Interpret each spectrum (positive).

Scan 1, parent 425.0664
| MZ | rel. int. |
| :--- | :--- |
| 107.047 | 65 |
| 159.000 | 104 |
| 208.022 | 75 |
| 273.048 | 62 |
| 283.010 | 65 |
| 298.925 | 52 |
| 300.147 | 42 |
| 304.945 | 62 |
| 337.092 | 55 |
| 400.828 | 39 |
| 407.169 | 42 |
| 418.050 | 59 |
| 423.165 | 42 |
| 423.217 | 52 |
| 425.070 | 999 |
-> Tentative composition C16H18NaO12+. This ion alone may not settle the call. Observed at 1.6 min.

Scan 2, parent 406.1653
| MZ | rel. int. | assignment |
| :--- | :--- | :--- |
| 102.055 | 54 | C4H8NO2+ |
| 102.947 | 34 |  |
| 122.068 | 32 |  |
| 130.086 | 40 |  |
| 144.014 | 38 |  |
| 145.027 | 269 | C9H5O2+ |
| 146.035 | 32 |  |
| 146.053 | 32 |  |
| 147.109 | 37 |  |
| 162.020 | 68 |  |
| 166.023 | 40 |  |
| 177.053 | 999 | C10H9O3+ |
| 178.065 | 40 |  |
| 199.041 | 34 |  |
| 216.075 | 34 |  |
| 233.028 | 196 |  |
| 254.000 | 31 |  |
| 259.110 | 190 | C19H15O+ |
| 277.125 | 47 |  |
| 291.003 | 43 |  |
| 301.059 | 34 |  |
| 313.123 | 50 | C22H17O2+ (loss of C2H7NO3) |
| 331.156 | 35 |  |
| 335.048 | 35 |  |
| 369.072 | 32 |  |
| 406.169 | 163 |  |
-> Tentative composition C24H24NO5+. A better scan would help confirm this. (p = 0.80). Observed at 1.7 min.

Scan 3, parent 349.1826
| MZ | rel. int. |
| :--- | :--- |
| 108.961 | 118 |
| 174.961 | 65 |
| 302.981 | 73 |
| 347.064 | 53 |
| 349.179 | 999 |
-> Tentative composition C14H30NaO8+. This ion alone may not settle the call. Observed at 1.7 min.

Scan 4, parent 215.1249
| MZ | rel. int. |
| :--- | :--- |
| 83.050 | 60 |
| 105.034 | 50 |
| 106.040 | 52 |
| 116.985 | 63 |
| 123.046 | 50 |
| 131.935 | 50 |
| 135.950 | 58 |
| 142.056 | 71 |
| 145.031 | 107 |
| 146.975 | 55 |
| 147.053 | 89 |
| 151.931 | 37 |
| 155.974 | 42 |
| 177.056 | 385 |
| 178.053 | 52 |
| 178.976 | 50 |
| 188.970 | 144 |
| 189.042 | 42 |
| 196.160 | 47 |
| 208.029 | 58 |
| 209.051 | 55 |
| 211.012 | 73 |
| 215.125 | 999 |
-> Composition C9H20NaO4+; not identified further. This ion alone may not settle the call. Observed at 1.7 min.

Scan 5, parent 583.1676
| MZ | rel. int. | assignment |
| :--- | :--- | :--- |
| 121.030 | 111 |  |
| 170.913 | 115 |  |
| 181.049 | 104 | C9H9O4+ |
| 193.037 | 233 |  |
| 205.057 | 129 |  |
| 284.057 | 100 |  |
| 291.030 | 215 |  |
| 297.062 | 147 | C13H13O8+ |
| 305.070 | 104 | C8H17O12+ |
| 313.072 | 172 | C17H13O6+ |
| 314.086 | 107 |  |
| 315.080 | 100 |  |
| 331.083 | 311 |  |
| 331.118 | 100 | C18H19O6+ |
| 377.065 | 100 |  |
| 397.093 | 200 | C14H21O13+ |
| 415.087 | 172 | C17H19O12+ |
| 415.117 | 129 | C25H19O6+ |
| 416.108 | 118 |  |
| 433.113 | 780 |  |
| 434.122 | 319 |  |
| 451.075 | 129 |  |
| 451.129 | 999 |  |
| 451.193 | 107 | C23H31O9+ |
| 452.137 | 136 |  |
| 468.136 | 100 |  |
| 498.481 | 122 |  |
| 566.175 | 111 |  |
-> Tentative composition C26H31O15+. (p = 0.80). Observed at 1.8 min.

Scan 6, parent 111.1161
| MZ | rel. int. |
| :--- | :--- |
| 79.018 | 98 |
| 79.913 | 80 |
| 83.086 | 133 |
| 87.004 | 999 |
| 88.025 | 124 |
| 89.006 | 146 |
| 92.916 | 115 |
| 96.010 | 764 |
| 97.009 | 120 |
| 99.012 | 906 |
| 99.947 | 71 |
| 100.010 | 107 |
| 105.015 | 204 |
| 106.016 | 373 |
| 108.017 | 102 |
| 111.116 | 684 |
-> Tentative composition C8H15+. A better scan would help confirm this. Some main peaks are unassigned, so the spectrum may be mixed. Observed at 1.8 min.

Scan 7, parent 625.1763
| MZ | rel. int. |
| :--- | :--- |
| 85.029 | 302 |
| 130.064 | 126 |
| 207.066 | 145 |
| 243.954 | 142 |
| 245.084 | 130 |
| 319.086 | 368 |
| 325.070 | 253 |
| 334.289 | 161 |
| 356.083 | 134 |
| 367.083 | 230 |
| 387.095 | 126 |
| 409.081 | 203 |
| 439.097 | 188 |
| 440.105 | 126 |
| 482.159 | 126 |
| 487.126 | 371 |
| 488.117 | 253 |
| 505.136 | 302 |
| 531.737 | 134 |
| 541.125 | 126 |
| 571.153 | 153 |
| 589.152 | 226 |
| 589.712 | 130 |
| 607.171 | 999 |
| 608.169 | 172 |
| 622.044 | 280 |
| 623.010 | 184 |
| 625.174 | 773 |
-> Tentative composition C28H33O16+. Observed at 1.9 min.

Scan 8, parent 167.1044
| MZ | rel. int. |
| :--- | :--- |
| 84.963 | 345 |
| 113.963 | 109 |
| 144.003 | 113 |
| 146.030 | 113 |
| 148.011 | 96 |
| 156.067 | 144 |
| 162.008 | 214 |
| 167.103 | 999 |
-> Tentative composition C6H11N6+. A better scan would help confirm this. Some main peaks are unassigned, so the spectrum may be mixed. Observed at 2.0 min.

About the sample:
Sample origin: Citrus sinensis
Instrument: maXis 4G
Study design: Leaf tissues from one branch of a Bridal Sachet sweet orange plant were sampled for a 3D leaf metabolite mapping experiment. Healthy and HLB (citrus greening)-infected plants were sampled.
Material: leaf
Extract: ethanol (100%)
Study: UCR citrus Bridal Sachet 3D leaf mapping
